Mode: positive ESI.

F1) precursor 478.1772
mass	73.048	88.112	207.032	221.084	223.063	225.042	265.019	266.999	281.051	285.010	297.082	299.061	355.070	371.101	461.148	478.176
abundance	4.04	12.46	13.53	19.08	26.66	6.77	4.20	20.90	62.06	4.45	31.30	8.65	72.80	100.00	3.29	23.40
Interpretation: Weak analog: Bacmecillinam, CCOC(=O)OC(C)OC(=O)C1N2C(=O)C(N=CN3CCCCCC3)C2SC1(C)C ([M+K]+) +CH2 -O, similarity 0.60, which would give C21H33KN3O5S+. Low-mass fragments fit 88.112 C5H14N+. RT 4.5 min.

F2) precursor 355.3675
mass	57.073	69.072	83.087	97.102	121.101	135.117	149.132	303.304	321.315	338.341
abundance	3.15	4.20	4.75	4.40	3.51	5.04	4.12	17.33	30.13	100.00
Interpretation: Best ion formula, uncertain: C22H47N2O+. Confidence 0.81. RT 4.5 min.
Annotated peaks: 97.102 = C7H13+; 135.117 = C10H15+; 149.132 = C11H17+; 338.341 = C22H44NO+ (NH3 lost)

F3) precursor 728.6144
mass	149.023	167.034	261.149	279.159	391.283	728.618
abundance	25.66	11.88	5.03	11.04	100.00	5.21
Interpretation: Formula candidates: C46H82NO5+ (score 0.17, explains 96%). RT 4.6 min.

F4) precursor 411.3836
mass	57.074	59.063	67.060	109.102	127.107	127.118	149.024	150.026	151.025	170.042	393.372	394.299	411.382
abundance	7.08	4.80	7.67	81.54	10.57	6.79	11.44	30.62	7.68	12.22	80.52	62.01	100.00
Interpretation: Ion formula C26H51O3+; adduct and structure open. Likely class: Fatty Acyls. This scan alone may not settle the call. Confidence 0.95. RT 4.6 min.
Annotated peaks: 109.102 = C8H13+; 393.372 = C26H49O2+ (H2O lost); 411.382 = precursor

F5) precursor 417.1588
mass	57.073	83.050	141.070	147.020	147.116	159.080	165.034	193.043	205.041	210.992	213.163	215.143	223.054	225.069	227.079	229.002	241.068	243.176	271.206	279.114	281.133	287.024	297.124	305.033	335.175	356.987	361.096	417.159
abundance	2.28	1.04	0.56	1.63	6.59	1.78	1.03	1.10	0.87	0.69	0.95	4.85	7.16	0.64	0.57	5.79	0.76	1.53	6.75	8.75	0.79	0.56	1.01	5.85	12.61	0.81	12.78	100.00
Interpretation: [M+H]+ of C19H30O6P2; best candidate, uncertain: CC(C)(C)c1ccc(OP2OCC3(COP(O)OC3)CO2)c(C(C)(C)C)c1. Likely class: Benzene and substituted derivatives. Confidence 0.58. RT 4.6 min.
Chance of each structure for C19H30O6P2 [M+H]+: 58% CC(C)(C)c1ccc(OP2OCC3(COP(O)OC3)CO2)c(C(C)(C)C)c1; 42% none of these
Annotated peaks: 83.050 = C5H7O+; 141.070 = C11H9+; 147.020 = C5H8O3P+; 147.116 = C11H15+; 159.080 = C11H11O+; 210.992 = C5H9O5P2+; 213.163 = C16H21+; 215.143 = C15H19O+; 229.002 = C5H11O6P2+ (C14H20 lost); 243.176 = C17H23O+ (C2H8O5P2 lost); 279.114 = C15H20O3P+ (C4H11O3P lost); 287.024 = C11H13O5P2+ (C8H18O lost); 305.033 = C11H15O6P2+ (C8H16 lost); 335.175 = C19H28O3P+ (H3O3P lost); 361.096 = C15H23O6P2+ (C4H8 lost); 417.159 = precursor

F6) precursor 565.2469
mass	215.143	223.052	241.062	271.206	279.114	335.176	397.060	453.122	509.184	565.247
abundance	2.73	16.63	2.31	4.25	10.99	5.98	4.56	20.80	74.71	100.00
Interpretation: Best ion formula, uncertain: C29H43O7P2+. Confidence 0.58. RT 4.7 min.
Annotated peaks: 223.052 = C11H12O3P+; 271.206 = C19H27O+; 279.114 = C15H20O3P+; 397.060 = C17H19O7P2+ (C12H24 lost); 453.122 = C21H27O7P2+ (C8H16 lost); 509.184 = C25H35O7P2+ (C4H8 lost); 565.247 = precursor

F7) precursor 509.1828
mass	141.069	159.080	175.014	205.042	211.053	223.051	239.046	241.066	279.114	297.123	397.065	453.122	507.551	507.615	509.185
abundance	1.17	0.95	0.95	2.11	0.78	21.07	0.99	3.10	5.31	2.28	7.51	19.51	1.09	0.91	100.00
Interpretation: Reads as metal adduct ion. Confidence 0.66. RT 4.8 min.

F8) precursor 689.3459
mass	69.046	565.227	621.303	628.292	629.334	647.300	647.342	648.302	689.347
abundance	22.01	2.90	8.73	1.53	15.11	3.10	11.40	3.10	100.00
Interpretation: Mass differences fit C3H6 to 647.300. Low-mass fragments fit 69.046 C3H5N2+. RT 4.8 min.

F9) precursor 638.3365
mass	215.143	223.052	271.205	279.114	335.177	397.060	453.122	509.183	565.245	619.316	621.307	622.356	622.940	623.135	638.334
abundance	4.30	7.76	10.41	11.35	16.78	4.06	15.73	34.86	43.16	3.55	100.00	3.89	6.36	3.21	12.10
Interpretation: Best ion formula, uncertain: C33H54NO7P2+. Confidence 0.59. RT 4.8 min.
Chance of each structure for C33H50O7P2 [M+NH4]+: 30% CC(C)(C)c1ccc(OP2OCC3(CO2)COP(=O)(Oc2ccc(C(C)(C)C)cc2C(C)(C)C)OC3)c(C(C)(C)C)c1; 70% none of these
Annotated peaks: 215.143 = C15H19O+; 223.052 = C11H12O3P+; 271.205 = C19H27O+; 279.114 = C15H20O3P+; 397.060 = C17H19O7P2+; 453.122 = C21H27O7P2+ (C12H27N lost); 509.183 = C25H35O7P2+ (C8H19N lost); 565.245 = C29H43O7P2+ (C4H11N lost); 621.307 = C33H51O7P2+ (NH3 lost); 638.334 = precursor

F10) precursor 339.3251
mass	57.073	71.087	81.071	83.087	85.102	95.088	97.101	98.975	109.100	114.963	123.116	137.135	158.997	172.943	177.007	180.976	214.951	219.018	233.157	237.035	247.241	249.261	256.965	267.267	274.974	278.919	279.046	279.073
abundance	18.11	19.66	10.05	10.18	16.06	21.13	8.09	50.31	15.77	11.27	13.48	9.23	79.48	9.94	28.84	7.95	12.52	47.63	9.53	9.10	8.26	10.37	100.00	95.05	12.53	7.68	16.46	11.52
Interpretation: Low-mass fragments fit 97.101 C7H13+, 85.102 C6H13+. RT 4.9 min.

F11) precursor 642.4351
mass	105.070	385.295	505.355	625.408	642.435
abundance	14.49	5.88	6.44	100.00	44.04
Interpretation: Best ion formula, uncertain: C38H60NO7+. Confidence 0.51. RT 5.0 min.
Chance of each structure for C38H56O7 [M+NH4]+: 10% CCCCCCCCCCCCCCCC(=O)OCC(O)C1OC(c2ccc(C)cc2)OC2COC(c3ccc(C)cc3)OC21 (in silico); 90% none of these
Annotated peaks: 105.070 = C8H9+; 385.295 = C22H41O5+; 625.408 = C38H57O7+ (NH3 lost); 642.435 = precursor

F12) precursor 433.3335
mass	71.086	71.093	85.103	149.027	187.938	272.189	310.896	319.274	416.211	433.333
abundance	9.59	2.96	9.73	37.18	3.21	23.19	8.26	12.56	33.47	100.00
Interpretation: Best ion formula, uncertain: C27H45O4+. This scan alone may not settle the call. RT 5.1 min.

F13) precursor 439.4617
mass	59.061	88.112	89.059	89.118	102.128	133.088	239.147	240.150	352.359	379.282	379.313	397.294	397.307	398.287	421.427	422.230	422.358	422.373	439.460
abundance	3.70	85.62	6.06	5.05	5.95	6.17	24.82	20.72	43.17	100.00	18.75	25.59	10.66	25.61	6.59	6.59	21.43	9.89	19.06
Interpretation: Likely formula C28H59N2O ([M]+, ion C28H59N2O+). RT 5.3 min.

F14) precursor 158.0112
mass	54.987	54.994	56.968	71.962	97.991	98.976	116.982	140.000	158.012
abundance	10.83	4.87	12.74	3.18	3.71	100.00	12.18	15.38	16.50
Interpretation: Reads as inorganic or metal-containing ion. Confidence 0.80. RT 5.3 min.

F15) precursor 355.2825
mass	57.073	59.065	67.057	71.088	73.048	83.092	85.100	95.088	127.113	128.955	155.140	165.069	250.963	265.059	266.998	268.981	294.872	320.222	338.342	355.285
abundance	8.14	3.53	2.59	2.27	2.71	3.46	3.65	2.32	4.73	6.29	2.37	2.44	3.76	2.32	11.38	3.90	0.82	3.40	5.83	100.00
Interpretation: Best ion formula, uncertain: C21H39O4+. This scan alone may not settle the call. RT 5.3 min.

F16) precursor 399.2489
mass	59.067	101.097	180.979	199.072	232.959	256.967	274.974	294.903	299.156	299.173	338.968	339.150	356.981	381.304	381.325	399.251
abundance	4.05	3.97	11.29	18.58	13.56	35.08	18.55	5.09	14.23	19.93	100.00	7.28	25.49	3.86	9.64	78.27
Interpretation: Best ion formula, uncertain: C18H40O7P+. Much of the strong signal is not assigned to this ion. RT 5.3 min.

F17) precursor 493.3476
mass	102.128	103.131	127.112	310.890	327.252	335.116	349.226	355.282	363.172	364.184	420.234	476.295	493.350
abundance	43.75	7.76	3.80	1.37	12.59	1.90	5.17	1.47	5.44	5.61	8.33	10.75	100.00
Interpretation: Ion formula C27H50NaO6+; adduct and structure open. RT 5.3 min.

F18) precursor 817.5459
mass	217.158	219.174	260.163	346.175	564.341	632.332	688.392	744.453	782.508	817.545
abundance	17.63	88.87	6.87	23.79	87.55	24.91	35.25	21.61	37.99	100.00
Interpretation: Likely formula C48H69N3O7 ([M+NH4]+, ion C48H73N4O7+). Likely class: Benzene and substituted derivatives. Confidence 0.74. RT 5.3 min.
Chance of each structure for C48H69N3O7 [M+NH4]+: 12% CC(C)(C)c1cc(Cn2c(=O)n(Cc3cc(C(C)(C)C)c(O)c(C(C)(C)C)c3)c(=O)n(C(O)c3cc(C(C)(C)C)c(O)c(C(C)(C)C)c3)c2=O)cc(C(C)(C)C)c1O (in silico); 4% CC(C)(C)c1cc(Cn2c(=O)n(Cc3cc(C(C)(C)C)c(O)c(C(C)(C)C)c3)c(=O)n(Cc3cc(C(C)(C)C)c(O)c(C(C)(C)CO)c3)c2=O)cc(C(C)(C)C)c1O (in silico); 84% none of these
Annotated peaks: 219.174 = C15H23O+; 260.163 = C16H22NO2+; 346.175 = C18H24N3O4+; 564.341 = C33H46N3O5+; 632.332 = C36H46N3O7+ (C12H27N lost); 688.392 = C40H54N3O7+ (C8H19N lost); 782.508 = C48H68N3O6+ (H2O + NH3 lost); 817.545 = precursor

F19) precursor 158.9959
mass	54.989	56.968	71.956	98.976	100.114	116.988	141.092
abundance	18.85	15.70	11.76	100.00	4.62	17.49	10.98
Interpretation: Reads as inorganic or metal-containing ion. Confidence 0.80. RT 5.4 min.

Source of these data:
Method: positive mode
Run type: pooled QC
Project: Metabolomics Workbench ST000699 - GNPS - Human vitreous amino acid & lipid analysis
